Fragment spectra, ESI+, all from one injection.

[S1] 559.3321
87.0447 3
89.0606 23 C4H9O2+
99.0447 6 C5H7O2+
101.0602 19 C5H9O2+
133.0861 42
134.0891 3
145.0859 100 C7H13O3+
146.0889 9
177.1121 14
189.1118 12 C9H17O4+
Call: [M+H]+ of C25H50O13; best candidate, uncertain: CCOC(=O)CCOCCOCCOCCOCCOCCOCCOCCOCCOCCOCCO. (p = 0.54). Retention time: 240 s.
Possible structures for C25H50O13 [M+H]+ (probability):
CCOC(=O)CCOCCOCCOCCOCCOCCOCCOCCOCCOCCOCCO: 0.54
OCCOCCOCCOCCOCCOCCOCCOCCOCCOCCOCCOCC1CO1: 0.03
other: 0.43

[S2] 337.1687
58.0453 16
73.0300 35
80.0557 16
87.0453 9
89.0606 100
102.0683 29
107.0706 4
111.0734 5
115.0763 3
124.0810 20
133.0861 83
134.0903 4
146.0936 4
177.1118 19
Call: By mass alone: 89.0606 C4H9O2+, 87.0453 C4H7O2+. Possible markers: 89.0606 (polyethylene glycol unit). Retention time: 240 s.

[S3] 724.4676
87.0451 4 C4H7O2+
89.0604 28 C4H9O2+
131.0701 5 C6H11O3+
133.0859 87
134.0888 6
175.0966 7 C8H15O4+
177.1119 39
178.1158 3
219.1219 3 C10H19O5+
221.1373 10
265.1646 5 C12H25O6+
679.4105 25 C30H63O16+ loss of C2H7N
680.4138 8
724.4677 100 C32H70NO16+ (precursor)
Call: Best ion formula, uncertain: C32H70NO16+. (p = 0.59). Retention time: 243 s.
Possible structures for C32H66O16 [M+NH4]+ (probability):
OCCOCCOCCOCCOCCOCCOCCOCCCCOCCOCCOCCOCCOCCOCCOCCO (in silico): 0.11
CCOCCOCCOCCOCCOCCOCCOCCOCCOCCOCCOCCOCCOCCOCCOCCO: 0.04
other: 0.85

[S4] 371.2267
58.0453 6
73.0296 13 C3H5O2+
80.0551 10
87.0453 10 C4H7O2+
89.0604 100 C4H9O2+
102.0676 20
124.0807 14
131.0699 7 C6H11O3+
133.0855 92
134.0893 8
144.0743 9
146.0928 6
177.1110 41
178.1131 4
Call: Likely Octaethylene glycol, OCCOCCOCCOCCOCCOCCOCCOCCO or a close isomer (C16H34O9, [M+H]+). Likely class: Organooxygen compounds. (p = 0.89). Retention time: 246 s.
Possible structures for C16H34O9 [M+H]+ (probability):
Octaethylene glycol, OCCOCCOCCOCCOCCOCCOCCOCCO: 0.44
other: 0.56

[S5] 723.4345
87.0447 7 C4H7O2+
89.0603 47 C4H9O2+
90.0637 2
117.0909 2
131.0699 7 C6H11O3+
133.0854 100
134.0888 7
175.0955 6
177.1113 39
178.1147 4
221.1372 7
265.1630 3
309.1889 2
723.4343 4 C32H67O17+ (precursor)
Call: [M+H]+ of C32H66O17; best candidate, uncertain: HO-PEG16-OH, OCCOCCOCCOCCOCCOCCOCCOCCOCCOCCOCCOCCOCCOCCOCCOCCO. (p = 0.69). Retention time: 246 s.
Possible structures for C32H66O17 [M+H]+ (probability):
HO-PEG16-OH, OCCOCCOCCOCCOCCOCCOCCOCCOCCOCCOCCOCCOCCOCCOCCOCCO: 0.69
other: 0.31

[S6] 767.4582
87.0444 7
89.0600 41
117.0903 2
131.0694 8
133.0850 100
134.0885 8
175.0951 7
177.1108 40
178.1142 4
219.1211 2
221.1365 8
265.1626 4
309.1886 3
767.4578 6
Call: By mass alone: 89.0600 C4H9O2+, 87.0444 C4H7O2+. Possible markers: 89.0600 (polyethylene glycol unit). Retention time: 249 s.

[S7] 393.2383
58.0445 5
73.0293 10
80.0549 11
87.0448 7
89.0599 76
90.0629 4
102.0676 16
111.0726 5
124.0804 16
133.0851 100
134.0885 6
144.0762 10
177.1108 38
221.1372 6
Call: By mass alone: 144.0762 C5H10N3O2+, 89.0599 C4H9O2+, 87.0448 C4H7O2+, 73.0293 C3H5O2+. Possible markers: 89.0599 (polyethylene glycol unit). Retention time: 250 s.

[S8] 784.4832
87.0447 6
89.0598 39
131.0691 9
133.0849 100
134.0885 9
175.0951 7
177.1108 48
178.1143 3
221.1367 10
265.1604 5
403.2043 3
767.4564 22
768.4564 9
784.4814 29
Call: Mass differences fit NH3 to 767.4564. By mass alone: 89.0598 C4H9O2+, 87.0447 C4H7O2+. Possible markers: 89.0598 (polyethylene glycol unit). Retention time: 251 s.

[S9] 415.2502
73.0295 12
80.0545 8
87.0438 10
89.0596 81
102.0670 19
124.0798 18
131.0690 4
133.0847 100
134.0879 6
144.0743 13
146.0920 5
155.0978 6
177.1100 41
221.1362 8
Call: By mass alone: 89.0596 C4H9O2+, 87.0438 C4H7O2+, 73.0295 C3H5O2+. Possible markers: 89.0596 (polyethylene glycol unit). Retention time: 253 s.

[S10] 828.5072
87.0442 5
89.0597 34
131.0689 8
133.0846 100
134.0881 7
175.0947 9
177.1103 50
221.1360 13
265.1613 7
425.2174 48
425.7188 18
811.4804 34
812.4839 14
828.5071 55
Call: Mass differences fit NH3 to 811.4804. By mass alone: 89.0597 C4H9O2+, 87.0442 C4H7O2+. Possible markers: 89.0597 (polyethylene glycol unit). Retention time: 253 s.

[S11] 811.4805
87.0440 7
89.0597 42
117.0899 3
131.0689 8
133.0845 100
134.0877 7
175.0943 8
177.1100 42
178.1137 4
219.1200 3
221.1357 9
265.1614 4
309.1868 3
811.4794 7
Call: By mass alone: 89.0597 C4H9O2+, 87.0440 C4H7O2+. Possible markers: 89.0597 (polyethylene glycol unit). Retention time: 254 s.

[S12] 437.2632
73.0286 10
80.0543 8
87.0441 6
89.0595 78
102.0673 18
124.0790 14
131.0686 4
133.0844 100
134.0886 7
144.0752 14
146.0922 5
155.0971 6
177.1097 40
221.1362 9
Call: By mass alone: 146.0922 C5H12N3O2+, 89.0595 C4H9O2+, 87.0441 C4H7O2+, 73.0286 C3H5O2+. Possible markers: 89.0595 (polyethylene glycol unit). Retention time: 255 s.

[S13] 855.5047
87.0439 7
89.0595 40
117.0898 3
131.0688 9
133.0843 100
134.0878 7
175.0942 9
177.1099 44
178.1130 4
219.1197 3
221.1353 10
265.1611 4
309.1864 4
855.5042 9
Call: By mass alone: 89.0595 C4H9O2+, 87.0439 C4H7O2+. Possible markers: 89.0595 (polyethylene glycol unit). Retention time: 257 s.

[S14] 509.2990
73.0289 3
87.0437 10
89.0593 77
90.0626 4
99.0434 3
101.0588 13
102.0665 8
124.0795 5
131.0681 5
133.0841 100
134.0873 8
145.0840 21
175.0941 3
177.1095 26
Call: By mass alone: 89.0593 C4H9O2+, 87.0437 C4H7O2+. Possible markers: 89.0593 (polyethylene glycol unit). Retention time: 258 s.

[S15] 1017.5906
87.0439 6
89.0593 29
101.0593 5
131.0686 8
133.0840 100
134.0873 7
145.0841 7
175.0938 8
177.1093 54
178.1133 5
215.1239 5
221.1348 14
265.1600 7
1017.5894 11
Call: By mass alone: 89.0593 C4H9O2+, 87.0439 C4H7O2+. Possible markers: 89.0593 (polyethylene glycol unit). Retention time: 258 s.

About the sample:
Source given for the study: food metagenome
MS platform: maXis
Extract: ethanol-water
Method: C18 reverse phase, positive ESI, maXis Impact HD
Data set: GFOP - Food - Plate1-26;28
Accession: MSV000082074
